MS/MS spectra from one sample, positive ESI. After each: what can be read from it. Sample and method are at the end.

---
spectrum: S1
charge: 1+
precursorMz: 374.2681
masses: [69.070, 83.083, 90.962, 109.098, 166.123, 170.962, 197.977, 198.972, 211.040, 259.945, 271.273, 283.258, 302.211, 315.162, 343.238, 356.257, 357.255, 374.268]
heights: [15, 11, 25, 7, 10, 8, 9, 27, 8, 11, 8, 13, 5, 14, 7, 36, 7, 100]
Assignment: Mass differences fit H2O to 356.257. Fragments with one fitting formula: 69.070 C5H9+. RT 7.4 min.

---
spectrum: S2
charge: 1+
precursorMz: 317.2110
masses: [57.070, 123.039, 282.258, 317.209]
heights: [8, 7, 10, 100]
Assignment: Composition C18H30NaO3+; not identified further. Another ion of the same compound would help confirm this. RT 7.4 min.

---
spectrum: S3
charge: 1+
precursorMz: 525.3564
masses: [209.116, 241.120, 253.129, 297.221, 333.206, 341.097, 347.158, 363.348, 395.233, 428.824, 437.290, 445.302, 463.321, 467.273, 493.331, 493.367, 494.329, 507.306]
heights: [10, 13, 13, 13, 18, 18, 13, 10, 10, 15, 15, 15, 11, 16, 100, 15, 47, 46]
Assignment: Mass differences fit CH4O to 493.331. RT 7.5 min.

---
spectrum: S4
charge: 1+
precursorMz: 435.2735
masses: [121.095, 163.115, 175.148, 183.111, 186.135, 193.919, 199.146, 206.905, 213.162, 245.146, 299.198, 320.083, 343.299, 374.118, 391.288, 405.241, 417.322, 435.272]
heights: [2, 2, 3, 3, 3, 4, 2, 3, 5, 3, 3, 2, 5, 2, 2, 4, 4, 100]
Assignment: Tentative composition C23H40NaO6+. RT 7.6 min.

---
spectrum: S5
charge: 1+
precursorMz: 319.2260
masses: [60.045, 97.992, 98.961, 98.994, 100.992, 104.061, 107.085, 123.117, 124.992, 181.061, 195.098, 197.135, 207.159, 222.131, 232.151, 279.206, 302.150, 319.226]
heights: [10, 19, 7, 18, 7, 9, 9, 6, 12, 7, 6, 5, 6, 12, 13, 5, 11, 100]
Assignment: Tentative composition C18H32NaO3+. A better scan would help confirm this. RT 7.6 min.

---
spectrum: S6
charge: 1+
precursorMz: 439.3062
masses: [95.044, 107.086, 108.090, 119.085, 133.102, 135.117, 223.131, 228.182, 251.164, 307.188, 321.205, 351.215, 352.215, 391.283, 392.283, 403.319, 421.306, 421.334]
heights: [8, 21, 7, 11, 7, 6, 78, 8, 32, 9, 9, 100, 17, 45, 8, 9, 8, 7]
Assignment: Tentative composition C25H43O6+. RT 7.6 min.

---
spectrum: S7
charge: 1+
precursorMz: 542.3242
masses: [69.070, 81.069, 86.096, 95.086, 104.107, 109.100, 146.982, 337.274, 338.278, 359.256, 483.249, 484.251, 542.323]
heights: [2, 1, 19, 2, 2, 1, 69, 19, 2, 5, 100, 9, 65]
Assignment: C26H50NNaO7P+; most likely C26H50NO7P as [M+Na]+. No structure assigned. Likely class: Glycerophospholipids. (p = 0.96). RT 7.7 min.
Assigned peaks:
  m/z 86.096 C5H12N+
  m/z 146.982 C2H5NaO4P+
  m/z 359.256 C21H36NaO3+
  m/z 483.249 C23H41NaO7P+ loss of C3H9N
  m/z 542.323 C26H50NNaO7P+ (precursor)

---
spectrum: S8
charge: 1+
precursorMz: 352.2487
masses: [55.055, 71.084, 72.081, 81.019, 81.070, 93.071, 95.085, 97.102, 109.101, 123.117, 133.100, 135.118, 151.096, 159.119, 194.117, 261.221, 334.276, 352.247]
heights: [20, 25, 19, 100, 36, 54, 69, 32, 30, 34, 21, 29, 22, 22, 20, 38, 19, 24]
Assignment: Tentative composition C20H34NO4+. (p = 0.80). RT 7.7 min.
Assigned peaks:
  m/z 55.055 C4H7+
  m/z 81.019 CH5O4+
  m/z 81.070 C6H9+
  m/z 93.071 C7H9+
  m/z 95.085 C7H11+
  m/z 97.102 C7H13+
  m/z 109.101 C8H13+
  m/z 123.117 C9H15+
  m/z 135.118 C10H15+
  m/z 151.096 C6H15O4+
  m/z 261.221 C18H29O+ loss of C2H5NO3
  m/z 352.247 C20H34NO4+ (precursor)

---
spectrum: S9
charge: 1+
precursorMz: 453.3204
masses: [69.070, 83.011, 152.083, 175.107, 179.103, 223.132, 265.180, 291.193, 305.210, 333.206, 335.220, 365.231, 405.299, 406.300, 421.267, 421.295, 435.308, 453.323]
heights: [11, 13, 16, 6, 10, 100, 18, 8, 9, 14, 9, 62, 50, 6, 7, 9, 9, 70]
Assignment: Tentative composition C24H46NaO6+. (p = 0.66). RT 7.8 min.
Assigned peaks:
  m/z 69.070 C5H9+
  m/z 83.011 C2H4NaO2+
  m/z 152.083 C9H12O2+•
  m/z 223.132 C11H20NaO3+
  m/z 291.193 C16H28NaO3+
  m/z 305.210 C17H30NaO3+
  m/z 335.220 C18H32NaO4+
  m/z 365.231 C19H34NaO5+ loss of C5H12O
  m/z 405.299 C23H42NaO4+ loss of CH4O2
  m/z 421.295 C23H42NaO5+ loss of CH4O
  m/z 435.308 C24H44NaO5+ loss of H2O
  m/z 453.323 C24H46NaO6+ (precursor)
Structure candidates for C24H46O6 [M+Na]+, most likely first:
  Sorbitan stearate, CCCCCCCCCCCCCCCCCC(=O)OCC(O)C1OCC(O)C1O (0.30)
  not listed (0.70)

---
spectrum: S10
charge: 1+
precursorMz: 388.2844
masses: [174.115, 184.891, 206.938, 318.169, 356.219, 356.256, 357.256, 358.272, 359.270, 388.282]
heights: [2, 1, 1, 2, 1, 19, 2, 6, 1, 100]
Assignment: Mass differences fit CH2O to 358.272, CH4O to 356.256. RT 7.8 min.

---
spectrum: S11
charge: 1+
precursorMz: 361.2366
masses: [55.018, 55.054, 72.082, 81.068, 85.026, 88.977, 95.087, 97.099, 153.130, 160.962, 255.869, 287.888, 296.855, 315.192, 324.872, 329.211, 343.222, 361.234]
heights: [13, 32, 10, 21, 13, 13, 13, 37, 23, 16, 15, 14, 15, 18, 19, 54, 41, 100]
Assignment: Tentative composition C20H34NaO4+. RT 7.8 min.

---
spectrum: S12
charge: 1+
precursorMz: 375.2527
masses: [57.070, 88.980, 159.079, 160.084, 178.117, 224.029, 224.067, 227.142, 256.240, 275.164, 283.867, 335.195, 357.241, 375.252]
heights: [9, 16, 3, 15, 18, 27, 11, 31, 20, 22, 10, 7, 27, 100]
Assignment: Mass differences fit H2O to 357.241. Fragments with one fitting formula: 57.070 C4H9+. RT 7.8 min.

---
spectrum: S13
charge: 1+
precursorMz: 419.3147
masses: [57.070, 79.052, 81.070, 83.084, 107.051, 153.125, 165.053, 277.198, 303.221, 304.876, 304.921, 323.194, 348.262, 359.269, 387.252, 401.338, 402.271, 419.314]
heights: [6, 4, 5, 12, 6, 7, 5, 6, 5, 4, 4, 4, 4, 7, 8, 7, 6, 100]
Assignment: Fragments with one fitting formula: 81.070 C6H9+, 57.070 C4H9+. RT 8.0 min.

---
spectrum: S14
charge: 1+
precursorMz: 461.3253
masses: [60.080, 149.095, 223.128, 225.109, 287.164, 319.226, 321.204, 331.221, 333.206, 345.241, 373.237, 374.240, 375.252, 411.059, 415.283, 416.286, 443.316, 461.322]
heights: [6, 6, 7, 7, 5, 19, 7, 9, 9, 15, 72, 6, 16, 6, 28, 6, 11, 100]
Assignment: Mass differences fit H2O to 443.316, C2H6O to 415.283. RT 8.0 min.

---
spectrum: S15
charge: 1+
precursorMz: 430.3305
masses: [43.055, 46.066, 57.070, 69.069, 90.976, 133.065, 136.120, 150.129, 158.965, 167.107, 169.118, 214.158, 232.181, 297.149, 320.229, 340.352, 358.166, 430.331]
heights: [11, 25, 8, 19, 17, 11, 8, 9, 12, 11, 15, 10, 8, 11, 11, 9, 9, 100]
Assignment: Fragments with one fitting formula: 150.129 C10H16N+, 69.069 C5H9+, 57.070 C4H9+, 46.066 C2H8N+, 43.055 C3H7+. RT 8.0 min.

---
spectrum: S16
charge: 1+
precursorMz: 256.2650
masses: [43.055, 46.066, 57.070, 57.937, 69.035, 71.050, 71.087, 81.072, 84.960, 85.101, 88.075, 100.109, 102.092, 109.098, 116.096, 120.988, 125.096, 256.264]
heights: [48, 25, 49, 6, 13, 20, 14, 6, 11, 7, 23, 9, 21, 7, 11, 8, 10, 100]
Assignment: C16H34NO+; most likely C16H33NO as [M+H]+. No structure assigned. (p = 0.89). RT 8.0 min.
Assigned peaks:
  m/z 43.055 C3H7+
  m/z 57.070 C4H9+
  m/z 71.050 C4H7O+
  m/z 71.087 C5H11+
  m/z 85.101 C6H13+
  m/z 88.075 C4H10NO+
  m/z 102.092 C5H12NO+
  m/z 125.096 C8H13O+
  m/z 256.264 C16H34NO+ (precursor)
Structure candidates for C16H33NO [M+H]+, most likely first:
  Palmitamide, CCCCCCCCCCCCCCCC(N)=O (0.13)
  4-Dodecylmorpholine, CCCCCCCCCCCCN1CCOCC1 (0.05)
  not listed (0.82)

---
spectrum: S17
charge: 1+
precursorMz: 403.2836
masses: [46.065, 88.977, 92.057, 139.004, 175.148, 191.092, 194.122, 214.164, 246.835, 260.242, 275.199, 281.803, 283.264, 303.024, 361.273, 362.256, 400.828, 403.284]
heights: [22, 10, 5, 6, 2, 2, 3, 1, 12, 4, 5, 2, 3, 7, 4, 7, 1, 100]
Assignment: Mass differences fit C2H2O to 361.273. Fragments with one fitting formula: 46.065 C2H8N+. RT 8.0 min.

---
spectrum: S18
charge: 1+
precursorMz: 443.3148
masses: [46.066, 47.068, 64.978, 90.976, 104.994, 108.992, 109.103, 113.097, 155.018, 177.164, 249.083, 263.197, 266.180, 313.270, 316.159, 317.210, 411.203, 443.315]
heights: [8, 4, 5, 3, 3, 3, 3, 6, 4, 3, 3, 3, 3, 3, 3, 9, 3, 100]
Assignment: Fragments with one fitting formula: 113.097 C7H13O+, 46.066 C2H8N+. RT 8.1 min.

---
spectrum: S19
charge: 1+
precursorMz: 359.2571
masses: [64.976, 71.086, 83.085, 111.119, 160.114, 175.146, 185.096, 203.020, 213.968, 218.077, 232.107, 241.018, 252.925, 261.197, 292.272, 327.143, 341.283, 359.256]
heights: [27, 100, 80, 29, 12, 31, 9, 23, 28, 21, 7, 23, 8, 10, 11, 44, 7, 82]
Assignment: Fragments with one fitting formula: 83.085 C6H11+, 71.086 C5H11+. RT 8.1 min.

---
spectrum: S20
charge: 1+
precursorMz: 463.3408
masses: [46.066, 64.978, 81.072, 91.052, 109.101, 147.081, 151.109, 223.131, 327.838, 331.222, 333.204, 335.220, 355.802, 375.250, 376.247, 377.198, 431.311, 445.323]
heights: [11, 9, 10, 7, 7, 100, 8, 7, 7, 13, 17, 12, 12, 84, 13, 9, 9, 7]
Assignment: Candidate ion formulas, none certain: C23H47N2O7+ (69% of fragment height). Fragments with one fitting formula: 109.101 C8H13+, 46.066 C2H8N+. RT 8.1 min.

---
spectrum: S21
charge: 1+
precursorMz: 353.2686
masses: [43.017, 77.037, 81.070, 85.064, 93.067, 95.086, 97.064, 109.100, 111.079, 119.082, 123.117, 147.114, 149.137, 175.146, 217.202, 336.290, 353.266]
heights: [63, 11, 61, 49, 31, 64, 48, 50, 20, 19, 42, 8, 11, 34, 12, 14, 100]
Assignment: Fragments with one fitting formula: 123.117 C9H15+, 119.082 C4H11N2O2+, 95.086 C7H11+, 81.070 C6H9+. RT 8.1 min.

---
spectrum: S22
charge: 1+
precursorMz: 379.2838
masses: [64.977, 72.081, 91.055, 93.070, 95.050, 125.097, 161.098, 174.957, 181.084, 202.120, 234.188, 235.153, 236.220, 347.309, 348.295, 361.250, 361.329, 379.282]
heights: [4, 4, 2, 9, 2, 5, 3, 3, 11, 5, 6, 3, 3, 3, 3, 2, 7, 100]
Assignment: Tentative composition C21H40NaO4+. RT 8.2 min.

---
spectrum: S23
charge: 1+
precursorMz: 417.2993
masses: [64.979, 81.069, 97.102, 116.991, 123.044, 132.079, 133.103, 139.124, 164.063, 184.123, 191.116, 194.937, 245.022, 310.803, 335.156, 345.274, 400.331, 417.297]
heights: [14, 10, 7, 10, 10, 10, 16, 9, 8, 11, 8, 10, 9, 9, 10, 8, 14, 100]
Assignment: Fragments with one fitting formula: 139.124 C8H15N2+, 97.102 C7H13+. RT 8.2 min.

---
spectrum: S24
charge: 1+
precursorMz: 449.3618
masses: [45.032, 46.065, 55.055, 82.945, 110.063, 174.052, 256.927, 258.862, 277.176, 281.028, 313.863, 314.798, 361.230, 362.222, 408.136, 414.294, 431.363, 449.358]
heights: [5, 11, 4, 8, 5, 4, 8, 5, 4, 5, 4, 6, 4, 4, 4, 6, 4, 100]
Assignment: Fragments with one fitting formula: 55.055 C4H7+, 46.065 C2H8N+. RT 8.2 min.

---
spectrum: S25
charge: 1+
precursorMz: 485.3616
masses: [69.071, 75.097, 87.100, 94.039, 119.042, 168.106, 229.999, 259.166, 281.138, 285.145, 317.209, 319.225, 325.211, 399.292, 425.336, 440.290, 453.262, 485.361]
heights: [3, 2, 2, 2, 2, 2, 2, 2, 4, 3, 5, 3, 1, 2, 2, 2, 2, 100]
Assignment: Candidate ion formulas, none certain: C26H49N2O6+ (41% of fragment height). RT 8.2 min.

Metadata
Study design: Pooled quality control sample made from 199 apple fruit samples was analysed by data-dependent iterative MS/MS to support metabolite annotation. Runs differ only in collision energy (20 eV or 40 eV) with five injections each.
Run type: pooled QC
Method: positive ESI, C18, iterative data-dependent MS/MS, collision energy 20 eV
Project: Apple Fruit Methanolic Extraction of Metabolites - Data Dependent LC-MSMS
